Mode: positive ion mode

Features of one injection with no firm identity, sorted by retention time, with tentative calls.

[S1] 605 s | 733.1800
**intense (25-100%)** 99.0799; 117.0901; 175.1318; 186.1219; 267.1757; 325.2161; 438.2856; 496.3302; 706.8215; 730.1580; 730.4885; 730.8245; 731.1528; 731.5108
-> Not annotated.

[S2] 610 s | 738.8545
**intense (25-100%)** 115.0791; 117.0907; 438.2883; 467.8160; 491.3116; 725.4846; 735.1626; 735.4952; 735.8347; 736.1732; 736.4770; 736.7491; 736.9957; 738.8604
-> Low-mass fragments fit 117.0907 C6H13O2+.

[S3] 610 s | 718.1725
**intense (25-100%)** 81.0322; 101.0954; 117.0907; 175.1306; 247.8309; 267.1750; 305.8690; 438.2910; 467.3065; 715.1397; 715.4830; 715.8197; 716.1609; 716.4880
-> Low-mass fragments fit 117.0907 C6H13O2+.

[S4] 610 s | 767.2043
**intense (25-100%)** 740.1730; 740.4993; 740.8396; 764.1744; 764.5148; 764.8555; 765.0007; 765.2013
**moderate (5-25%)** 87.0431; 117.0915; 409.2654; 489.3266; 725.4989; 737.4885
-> Low-mass fragments fit 117.0915 C6H13O2+.

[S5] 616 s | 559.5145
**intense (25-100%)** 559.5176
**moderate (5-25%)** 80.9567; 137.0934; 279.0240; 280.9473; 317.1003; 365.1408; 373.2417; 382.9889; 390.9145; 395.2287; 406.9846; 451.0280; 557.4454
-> Best ion formula, uncertain: C34H68N2NaO2+. This ion alone may not settle the call.

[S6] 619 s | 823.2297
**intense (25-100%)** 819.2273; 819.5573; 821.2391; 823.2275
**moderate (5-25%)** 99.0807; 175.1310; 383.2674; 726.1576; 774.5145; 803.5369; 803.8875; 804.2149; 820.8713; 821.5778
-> Low-mass fragments fit 99.0807 C6H11O+.

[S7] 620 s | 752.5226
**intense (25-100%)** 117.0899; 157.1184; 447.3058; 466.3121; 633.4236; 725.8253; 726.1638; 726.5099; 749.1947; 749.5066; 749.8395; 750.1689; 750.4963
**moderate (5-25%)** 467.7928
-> Best ion formula, uncertain: C42H75NO8P+. A better scan would help confirm this. Some main peaks are unassigned, so the spectrum may be mixed.
